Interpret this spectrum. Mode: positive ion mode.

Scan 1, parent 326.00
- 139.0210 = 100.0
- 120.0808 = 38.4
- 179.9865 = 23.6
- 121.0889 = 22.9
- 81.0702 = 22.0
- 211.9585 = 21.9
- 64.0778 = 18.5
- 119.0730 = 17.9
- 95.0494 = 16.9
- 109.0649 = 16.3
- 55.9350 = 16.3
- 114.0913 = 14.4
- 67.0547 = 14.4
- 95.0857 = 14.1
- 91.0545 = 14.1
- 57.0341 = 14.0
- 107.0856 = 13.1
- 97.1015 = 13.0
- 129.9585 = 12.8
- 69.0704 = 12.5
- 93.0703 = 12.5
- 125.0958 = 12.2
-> By mass alone: 120.0808 C8H10N+, 107.0856 C8H11+, 97.1015 C7H13+, 95.0857 C7H11+, 91.0545 C7H7+, 81.0702 C6H9+, 67.0547 C5H7+, 57.0341 C3H5O+. tR 2.8 min.

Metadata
Organism: Euphorbiaceae
Mass spectrometer: Q-Exactive Plus
Preparation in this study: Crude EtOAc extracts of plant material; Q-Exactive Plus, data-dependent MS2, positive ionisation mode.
Material: plant crude extract
Setting: New Caledonia
Method: Q-Exactive Plus, ddMS2, positive mode
Extract: ethyl acetate
Study: New Caledonian Euphorbiaceae part1
